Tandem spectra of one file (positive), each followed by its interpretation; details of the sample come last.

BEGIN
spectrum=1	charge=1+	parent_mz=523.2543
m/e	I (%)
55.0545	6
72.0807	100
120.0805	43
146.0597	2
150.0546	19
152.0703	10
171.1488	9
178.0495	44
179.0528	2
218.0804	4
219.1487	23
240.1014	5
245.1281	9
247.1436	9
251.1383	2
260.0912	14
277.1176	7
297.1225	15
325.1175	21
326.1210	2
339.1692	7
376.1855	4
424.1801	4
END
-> Best ion formula, uncertain: C28H35N4O6+. Eluted at 5.1 min.
Assigned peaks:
55.0545: C4H7+
72.0807: C4H10N+
120.0805: C8H10N+
150.0546: C8H8NO2+
152.0703: C8H10NO2+
171.1488: C9H19N2O+
178.0495: C9H8NO3+
219.1487: C13H19N2O+
240.1014: C15H14NO2+
245.1281: C14H17N2O2+
247.1436: C14H19N2O2+
260.0912: C14H14NO4+
277.1176: C14H17N2O4+
297.1225: C17H17N2O3+
325.1175: C18H17N2O4+
339.1692: C20H23N2O3+
376.1855: C19H26N3O5+

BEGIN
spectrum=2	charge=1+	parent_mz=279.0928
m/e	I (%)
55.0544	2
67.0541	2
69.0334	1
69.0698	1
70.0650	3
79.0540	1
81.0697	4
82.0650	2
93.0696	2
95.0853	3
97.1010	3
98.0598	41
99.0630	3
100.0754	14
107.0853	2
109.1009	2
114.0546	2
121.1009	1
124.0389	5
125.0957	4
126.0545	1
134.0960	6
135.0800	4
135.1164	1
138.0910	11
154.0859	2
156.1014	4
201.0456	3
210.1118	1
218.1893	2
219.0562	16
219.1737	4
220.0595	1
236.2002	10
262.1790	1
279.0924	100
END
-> Best ion formula, uncertain: C18H16OP+. This scan alone may not settle the call. Eluted at 5.0 min.

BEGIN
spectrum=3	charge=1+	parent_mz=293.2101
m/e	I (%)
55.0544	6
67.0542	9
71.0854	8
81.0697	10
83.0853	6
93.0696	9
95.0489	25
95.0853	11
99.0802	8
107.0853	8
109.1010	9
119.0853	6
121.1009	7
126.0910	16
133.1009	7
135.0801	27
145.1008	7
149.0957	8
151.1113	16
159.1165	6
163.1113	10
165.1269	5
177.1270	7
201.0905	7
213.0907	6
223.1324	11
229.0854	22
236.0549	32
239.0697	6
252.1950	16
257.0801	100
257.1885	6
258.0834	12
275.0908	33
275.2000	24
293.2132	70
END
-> Ion formula C18H29O3+; adduct and structure open. Eluted at 5.0 min.

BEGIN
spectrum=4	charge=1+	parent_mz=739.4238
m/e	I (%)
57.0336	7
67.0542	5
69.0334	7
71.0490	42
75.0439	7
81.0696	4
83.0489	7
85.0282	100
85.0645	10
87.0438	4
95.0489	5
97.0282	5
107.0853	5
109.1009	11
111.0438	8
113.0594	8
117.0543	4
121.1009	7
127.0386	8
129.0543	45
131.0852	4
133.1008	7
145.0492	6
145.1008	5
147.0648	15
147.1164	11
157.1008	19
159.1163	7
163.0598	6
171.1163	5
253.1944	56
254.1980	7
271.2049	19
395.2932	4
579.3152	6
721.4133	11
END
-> Tentatively CC1OC(OC2C(OC3CCC4(C)C(=CCC5C4CCC4(C)C5CC5OC6(CCC(CO)CO6)C(C)C54)C3)OC(CO)C(O)C2O)C(O)C(O)C1O or a related isomer (C39H62O13, [M+H]+). Likely class: Steroids and steroid derivatives. Eluted at 5.1 min.
Assigned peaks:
57.0336: C3H5O+
67.0542: C5H7+
69.0334: C4H5O+
71.0490: C4H7O+
75.0439: C3H7O2+
81.0696: C6H9+
83.0489: C5H7O+
85.0282: C4H5O2+
85.0645: C5H9O+
95.0489: C6H7O+
97.0282: C5H5O2+
107.0853: C8H11+
109.1009: C8H13+
111.0438: C6H7O2+
113.0594: C6H9O2+
121.1009: C9H13+
127.0386: C6H7O3+
129.0543: C6H9O3+
131.0852: C10H11+
133.1008: C10H13+
145.0492: C6H9O4+
145.1008: C11H13+
147.0648: C6H11O4+
147.1164: C11H15+
157.1008: C12H13+
159.1163: C12H15+
163.0598: C6H11O5+
171.1163: C13H15+
253.1944: C19H25+
271.2049: C19H27O+
395.2932: C27H39O2+
579.3152: C31H47O10+
721.4133: C39H61O12+ (H2O lost)

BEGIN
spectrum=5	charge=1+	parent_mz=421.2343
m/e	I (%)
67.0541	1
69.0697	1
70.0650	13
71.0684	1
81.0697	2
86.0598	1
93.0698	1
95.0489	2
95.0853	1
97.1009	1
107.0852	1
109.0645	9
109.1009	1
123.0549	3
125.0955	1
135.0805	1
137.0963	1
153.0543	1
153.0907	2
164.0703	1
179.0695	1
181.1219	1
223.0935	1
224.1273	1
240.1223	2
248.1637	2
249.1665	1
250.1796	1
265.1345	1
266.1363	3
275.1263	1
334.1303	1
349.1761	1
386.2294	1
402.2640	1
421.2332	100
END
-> Low-mass fragments fit 153.0907 C9H13O2+, 153.0543 C8H9O3+, 135.0805 C9H11O+, 123.0549 C6H7N2O+, 109.1009 C8H13+, 109.0645 C7H9O+, 107.0852 C8H11+, 95.0853 C7H11+, 95.0489 C6H7O+, 86.0598 C4H8NO+, 81.0697 C6H9+, 70.0650 C4H8N+. Possible markers: 70.0650 (proline immonium). Eluted at 4.9 min.

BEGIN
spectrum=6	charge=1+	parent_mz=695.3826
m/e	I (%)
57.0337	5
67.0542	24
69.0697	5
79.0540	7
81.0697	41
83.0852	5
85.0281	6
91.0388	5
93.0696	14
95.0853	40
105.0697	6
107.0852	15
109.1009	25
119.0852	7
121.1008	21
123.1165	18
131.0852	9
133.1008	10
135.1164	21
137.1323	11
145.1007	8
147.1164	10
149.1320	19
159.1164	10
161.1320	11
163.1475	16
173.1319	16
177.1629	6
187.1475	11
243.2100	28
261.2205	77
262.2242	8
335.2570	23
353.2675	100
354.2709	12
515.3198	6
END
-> Best ion formula, uncertain: C33H59O15+. Eluted at 4.9 min.
Assigned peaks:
57.0337: C3H5O+
67.0542: C5H7+
69.0697: C5H9+
79.0540: C6H7+
81.0697: C6H9+
83.0852: C6H11+
85.0281: C4H5O2+
91.0388: C3H7O3+
93.0696: C7H9+
95.0853: C7H11+
105.0697: C8H9+
107.0852: C8H11+
109.1009: C8H13+
119.0852: C9H11+
121.1008: C9H13+
123.1165: C9H15+
131.0852: C10H11+
133.1008: C10H13+
135.1164: C10H15+
137.1323: C10H17+
145.1007: C11H13+
147.1164: C11H15+
149.1320: C11H17+
159.1164: C12H15+
161.1320: C12H17+
163.1475: C12H19+
173.1319: C13H17+
177.1629: C13H21+
187.1475: C14H19+
243.2100: C18H27+
261.2205: C18H29O+
335.2570: C21H35O3+
353.2675: C21H37O4+
515.3198: C27H47O9+

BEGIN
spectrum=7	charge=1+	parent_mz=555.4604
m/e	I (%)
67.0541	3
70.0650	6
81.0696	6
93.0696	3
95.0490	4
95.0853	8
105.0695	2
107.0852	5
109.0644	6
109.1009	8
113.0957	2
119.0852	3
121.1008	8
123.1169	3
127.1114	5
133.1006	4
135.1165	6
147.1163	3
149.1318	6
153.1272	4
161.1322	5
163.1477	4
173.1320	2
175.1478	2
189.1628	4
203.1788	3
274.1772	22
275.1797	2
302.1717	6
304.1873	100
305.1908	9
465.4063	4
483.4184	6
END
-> Candidate ion formulas, none certain: C33H63O6+ (91% of fragment height). Top candidate: [M+H]+ of C33H62O6. Under C33H63O6+: peaks explained: 483.4184 C33H55O2+, 163.1477 C12H19+, 161.1322 C12H17+, 149.1318 C11H17+, 135.1165 C10H15+, 133.1006 C10H13+, 127.1114 C8H15O+, 121.1008 C9H13+, 109.1009 C8H13+, 109.0644 C7H9O+, 107.0852 C8H11+, 95.0853 C7H11+, 95.0490 C6H7O+, 81.0696 C6H9+. Eluted at 4.9 min.

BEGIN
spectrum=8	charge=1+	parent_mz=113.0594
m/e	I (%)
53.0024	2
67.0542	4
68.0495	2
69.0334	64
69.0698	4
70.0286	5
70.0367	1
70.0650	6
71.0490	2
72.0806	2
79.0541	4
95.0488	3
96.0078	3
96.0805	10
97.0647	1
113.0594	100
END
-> Tentatively (Hydroxyethyl)methacrylate, C=C(C)C(=O)OCCO (C6H10O3, [M+H-H2O]+). Eluted at 5.0 min.
Assigned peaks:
67.0542: C5H7+ (CH2O2 lost)
69.0334: C4H5O+ (C2H4O lost)
69.0698: C5H9+ (CO2 lost)
95.0488: C6H7O+ (H2O lost)
113.0594: precursor
Possible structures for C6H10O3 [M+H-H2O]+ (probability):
(Hydroxyethyl)methacrylate, C=C(C)C(=O)OCCO (67%)
something else (33%)

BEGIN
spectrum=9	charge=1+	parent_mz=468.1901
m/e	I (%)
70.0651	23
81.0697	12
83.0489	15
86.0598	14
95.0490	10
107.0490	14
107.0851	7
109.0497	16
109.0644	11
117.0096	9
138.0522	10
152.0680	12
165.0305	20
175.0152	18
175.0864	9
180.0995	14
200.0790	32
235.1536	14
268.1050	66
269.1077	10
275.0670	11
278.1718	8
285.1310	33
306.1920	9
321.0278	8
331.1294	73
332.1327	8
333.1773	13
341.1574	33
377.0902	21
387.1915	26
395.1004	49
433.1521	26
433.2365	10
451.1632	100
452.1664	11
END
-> Precursor loses NH3 to 451.1632, H2O + NH3 to 433.1521. Low-mass fragments fit 109.0644 C7H9O+, 109.0497 C3H9O4+, 107.0851 C8H11+, 107.0490 C7H7O+, 95.0490 C6H7O+, 86.0598 C4H8NO+, 83.0489 C5H7O+, 81.0697 C6H9+, 70.0651 C4H8N+. Possible markers: 70.0651 (proline immonium). Eluted at 5.0 min.

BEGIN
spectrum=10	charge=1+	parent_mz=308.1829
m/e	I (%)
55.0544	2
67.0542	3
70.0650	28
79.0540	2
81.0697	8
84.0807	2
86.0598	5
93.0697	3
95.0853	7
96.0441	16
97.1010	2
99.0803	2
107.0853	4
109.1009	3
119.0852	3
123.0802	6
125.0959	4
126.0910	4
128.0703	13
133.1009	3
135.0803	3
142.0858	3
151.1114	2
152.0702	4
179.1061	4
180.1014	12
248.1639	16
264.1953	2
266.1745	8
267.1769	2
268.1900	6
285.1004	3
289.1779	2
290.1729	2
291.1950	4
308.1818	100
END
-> Ion C15H27NNaO4+, likely [M+Na]+ of C15H27NO4; structure open. Another ion of the same compound would help confirm this. Eluted at 5.0 min.
Assigned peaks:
55.0544: C4H7+
67.0542: C5H7+
70.0650: C4H8N+
79.0540: C6H7+
81.0697: C6H9+
84.0807: C5H10N+
86.0598: C4H8NO+
93.0697: C7H9+
95.0853: C7H11+
96.0441: C5H6NO+
97.1010: C7H13+
99.0803: C6H11O+
107.0853: C8H11+
109.1009: C8H13+
119.0852: C9H11+
123.0802: C8H11O+
125.0959: C8H13O+
126.0910: C7H12NO+
128.0703: C6H10NO2+
133.1009: C10H13+
135.0803: C9H11O+
142.0858: C7H12NO2+
151.1114: C10H15O+
152.0702: C8H10NO2+
179.1061: C11H15O2+
180.1014: C10H14NO2+
248.1639: C15H22NO2+ (H5NaO2 lost)
266.1745: C15H24NO3+ (H3NaO lost)
268.1900: C15H26NO3+ (HNaO lost)
290.1729: C15H25NNaO3+ (H2O lost)
308.1818: precursor

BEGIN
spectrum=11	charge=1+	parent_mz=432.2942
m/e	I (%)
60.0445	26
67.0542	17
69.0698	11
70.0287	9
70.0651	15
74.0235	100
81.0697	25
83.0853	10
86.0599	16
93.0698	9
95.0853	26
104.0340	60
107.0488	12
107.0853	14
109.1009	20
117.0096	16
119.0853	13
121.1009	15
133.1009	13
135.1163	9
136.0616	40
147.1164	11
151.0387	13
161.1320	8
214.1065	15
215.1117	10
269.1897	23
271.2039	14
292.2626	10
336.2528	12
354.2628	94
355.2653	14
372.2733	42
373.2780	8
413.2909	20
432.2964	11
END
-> [M+H]+ of C22H41NO7; probably 4-acetyloxy-2-amino-3,5,14-trihydroxyicos-6-enoic acid, CCCCCCC(O)CCCCCCC=CC(O)C(OC(C)=O)C(O)C(N)C(=O)O or a near isomer. Eluted at 5.0 min.
Assigned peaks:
60.0445: C2H6NO+
67.0542: C5H7+
69.0698: C5H9+
70.0287: C3H4NO+
70.0651: C4H8N+
74.0235: C2H4NO2+
81.0697: C6H9+
83.0853: C6H11+
86.0599: C4H8NO+
93.0698: C7H9+
95.0853: C7H11+
104.0340: C3H6NO3+
107.0488: C7H7O+
107.0853: C8H11+
109.1009: C8H13+
119.0853: C9H11+
121.1009: C9H13+
133.1009: C10H13+
135.1163: C10H15+
147.1164: C11H15+
151.0387: C8H7O3+
161.1320: C12H17+
214.1065: C10H16NO4+
269.1897: C19H25O+
292.2626: C19H34NO+
336.2528: C20H34NO3+ (C2H8O4 lost)
354.2628: C20H36NO4+ (C2H6O3 lost)
372.2733: C20H38NO5+ (C2H4O2 lost)
432.2964: precursor
Possible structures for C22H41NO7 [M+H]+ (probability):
Sphingofungin C, CCCCCCC(O)CCCCCCC=CC(OC(C)=O)C(O)C(O)C(N)C(=O)O (21%)
4-acetyloxy-2-amino-3,5,14-trihydroxyicos-6-enoic acid, CCCCCCC(O)CCCCCCC=CC(O)C(OC(C)=O)C(O)C(N)C(=O)O (4%)
something else (75%)

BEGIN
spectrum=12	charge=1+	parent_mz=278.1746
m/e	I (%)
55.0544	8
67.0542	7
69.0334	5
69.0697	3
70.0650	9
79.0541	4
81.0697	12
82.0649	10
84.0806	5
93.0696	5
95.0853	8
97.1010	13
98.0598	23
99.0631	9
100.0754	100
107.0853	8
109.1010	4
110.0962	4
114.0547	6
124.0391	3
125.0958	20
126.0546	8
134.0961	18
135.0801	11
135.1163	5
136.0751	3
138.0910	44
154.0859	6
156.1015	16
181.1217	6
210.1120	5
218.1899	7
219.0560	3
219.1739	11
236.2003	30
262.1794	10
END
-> Ion C16H24NO3+, likely [M+H]+ of C16H23NO3; structure open. Eluted at 5.0 min.
Assigned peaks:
55.0544: C4H7+
67.0542: C5H7+
69.0334: C4H5O+
70.0650: C4H8N+
79.0541: C6H7+
81.0697: C6H9+
82.0649: C5H8N+
84.0806: C5H10N+
93.0696: C7H9+
95.0853: C7H11+
97.1010: C7H13+
98.0598: C5H8NO+
100.0754: C5H10NO+
107.0853: C8H11+
109.1010: C8H13+
114.0547: C5H8NO2+
125.0958: C8H13O+
126.0546: C6H8NO2+
134.0961: C9H12N+
135.0801: C9H11O+
135.1163: C10H15+
138.0910: C8H12NO+
154.0859: C8H12NO2+
156.1015: C8H14NO2+
181.1217: C11H17O2+ (C5H7NO lost)
210.1120: C11H16NO3+ (C5H8 lost)
219.1739: C15H23O+ (CHNO2 lost)

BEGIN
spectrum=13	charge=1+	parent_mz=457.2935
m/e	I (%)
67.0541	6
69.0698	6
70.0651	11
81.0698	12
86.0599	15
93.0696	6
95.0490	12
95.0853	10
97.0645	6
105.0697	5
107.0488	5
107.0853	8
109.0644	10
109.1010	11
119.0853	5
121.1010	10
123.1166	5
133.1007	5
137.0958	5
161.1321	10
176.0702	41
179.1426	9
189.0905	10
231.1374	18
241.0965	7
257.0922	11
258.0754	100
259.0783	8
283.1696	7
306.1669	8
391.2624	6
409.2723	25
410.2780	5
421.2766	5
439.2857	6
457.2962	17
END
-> Low-mass fragments fit 161.1321 C12H17+, 137.0958 C9H13O+, 123.1166 C9H15+, 121.1010 C9H13+, 119.0853 C9H11+, 109.1010 C8H13+, 109.0644 C7H9O+, 107.0853 C8H11+, 107.0488 C7H7O+, 97.0645 C6H9O+, 95.0853 C7H11+, 95.0490 C6H7O+, 93.0696 C7H9+, 86.0599 C4H8NO+, 81.0698 C6H9+, 70.0651 C4H8N+, 69.0698 C5H9+, 67.0541 C5H7+. Eluted at 5.1 min.

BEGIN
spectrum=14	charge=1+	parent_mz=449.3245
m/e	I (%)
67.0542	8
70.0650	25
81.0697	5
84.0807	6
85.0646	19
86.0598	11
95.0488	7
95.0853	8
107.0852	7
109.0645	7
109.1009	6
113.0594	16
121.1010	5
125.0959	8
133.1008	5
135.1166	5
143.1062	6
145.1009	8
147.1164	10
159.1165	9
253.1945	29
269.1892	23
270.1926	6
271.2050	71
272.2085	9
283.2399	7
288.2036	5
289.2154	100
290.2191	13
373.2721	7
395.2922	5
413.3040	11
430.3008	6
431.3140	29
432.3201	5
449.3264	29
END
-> Precursor loses H2O to 431.3140, 2 H2O to 413.3040. Low-mass fragments fit 159.1165 C12H15+, 147.1164 C11H15+, 145.1009 C11H13+, 143.1062 C8H15O2+, 125.0959 C8H13O+, 113.0594 C6H9O2+, 109.1009 C8H13+, 109.0645 C7H9O+, 107.0852 C8H11+, 95.0853 C7H11+, 95.0488 C6H7O+, 86.0598 C4H8NO+, 85.0646 C5H9O+, 84.0807 C5H10N+, 70.0650 C4H8N+, 67.0542 C5H7+. Possible markers: 70.0650 (proline immonium). Eluted at 5.0 min.

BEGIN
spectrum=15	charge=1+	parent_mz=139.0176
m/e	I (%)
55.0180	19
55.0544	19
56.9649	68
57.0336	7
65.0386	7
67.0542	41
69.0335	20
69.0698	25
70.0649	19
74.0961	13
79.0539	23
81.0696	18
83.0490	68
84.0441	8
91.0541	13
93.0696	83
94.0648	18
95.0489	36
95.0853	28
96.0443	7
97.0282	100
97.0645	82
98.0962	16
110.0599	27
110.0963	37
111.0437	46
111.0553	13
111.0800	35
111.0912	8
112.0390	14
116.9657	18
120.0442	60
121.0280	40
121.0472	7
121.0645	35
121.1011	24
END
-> Probably not a sample metabolite as such: calcium adduct ion, CaC4H7N2O+. This scan alone may not settle the call. Eluted at 5.1 min.

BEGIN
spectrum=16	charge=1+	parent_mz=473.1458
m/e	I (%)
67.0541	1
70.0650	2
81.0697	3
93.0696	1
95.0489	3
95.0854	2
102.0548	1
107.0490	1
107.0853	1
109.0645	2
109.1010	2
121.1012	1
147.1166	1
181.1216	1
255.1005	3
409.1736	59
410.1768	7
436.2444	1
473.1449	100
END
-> Candidate ion formulas, none certain: C24H26ClN2O6+ (85% of fragment height). Eluted at 5.0 min.

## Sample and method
Organism listed for the study: Alternaria
Mass spectrometer: Q Exactive
Time: 3 weeks
Method: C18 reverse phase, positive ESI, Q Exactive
Extract: ethyl acetate
Material: fungal culture extract
Project: Chemical and Genetic Fungal Diversity
MassIVE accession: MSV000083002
